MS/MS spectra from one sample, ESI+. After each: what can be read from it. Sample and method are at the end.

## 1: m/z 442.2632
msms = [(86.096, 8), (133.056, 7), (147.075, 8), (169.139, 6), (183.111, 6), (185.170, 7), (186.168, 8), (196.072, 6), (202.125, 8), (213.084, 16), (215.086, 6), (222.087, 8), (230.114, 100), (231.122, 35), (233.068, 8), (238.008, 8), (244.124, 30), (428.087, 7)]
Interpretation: Likely formula C20H35N5O6 ([M+H]+, ion C20H36N5O6+). (p = 0.76). Eluted at 96 s.
Chance of each structure for C20H35N5O6 [M+H]+: CCC(C)C(N)C(=O)NC(C(=O)N1CCCC1C(=O)NC(CC(N)=O)C(=O)O)C(C)C (in silico) 0.10; CC(C)CC(N)C(=O)NC(C(=O)N1CCCC1C(=O)NC(CC(N)=O)C(=O)O)C(C)C (in silico) 0.05; something else 0.85
Peak assignments: 244.124 C5H18N5O6+ loss of C15H18; 233.068 C10H9N4O3+; 230.114 C9H16N3O4+; 222.087 C10H12N3O3+; 215.086 C17H11+; 213.084 C4H13N4O6+; 202.125 C13H16NO+; 196.072 C8H10N3O3+; 86.096 C5H12N+

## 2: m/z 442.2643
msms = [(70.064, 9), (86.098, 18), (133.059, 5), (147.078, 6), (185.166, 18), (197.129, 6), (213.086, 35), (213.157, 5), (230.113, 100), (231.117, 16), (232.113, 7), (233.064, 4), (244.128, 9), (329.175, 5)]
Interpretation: Likely formula C20H35N5O6 ([M+H]+, ion C20H36N5O6+). A better scan would help confirm this. (p = 0.77). Eluted at 102 s.
Peak assignments: 232.113 C17H14N+; 230.113 C9H16N3O4+; 213.086 C9H13N2O4+; 197.129 C10H17N2O2+; 185.166 C10H21N2O+; 147.078 C5H11N2O3+; 86.098 C5H12N+; 70.064 C4H8N+

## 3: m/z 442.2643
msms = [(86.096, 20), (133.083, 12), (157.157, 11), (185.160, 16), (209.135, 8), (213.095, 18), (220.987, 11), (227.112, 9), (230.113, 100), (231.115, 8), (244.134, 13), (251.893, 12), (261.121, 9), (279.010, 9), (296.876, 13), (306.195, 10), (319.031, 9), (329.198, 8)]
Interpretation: Likely formula C20H35N5O6 ([M+H]+, ion C20H36N5O6+). A better scan would help confirm this. (p = 0.75). Eluted at 94 s.
Chance of each structure for C20H35N5O6 [M+H]+: CCC(C)C(N)C(=O)NC(C(=O)N1CCCC1C(=O)NC(CC(N)=O)C(=O)O)C(C)C (in silico) 0.08; CC(C)CC(N)C(=O)NC(C(=O)N1CCCC1C(=O)NC(CC(N)=O)C(=O)O)C(C)C (in silico) 0.04; something else 0.88
Peak assignments: 306.195 C15H24N5O2+ loss of C5H12O4; 261.121 C9H17N4O5+ loss of C11H19NO; 230.113 C9H16N3O4+; 86.096 C5H12N+

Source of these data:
Organism or sample type: Pseudomonas aeruginosa
Mass spectrometer: microTOF LC
Genotype: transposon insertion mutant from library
Strain: PA14
Extract: ethyl acetate/methanol
Title: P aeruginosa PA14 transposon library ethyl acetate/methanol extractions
Keywords: proteomics
Accession: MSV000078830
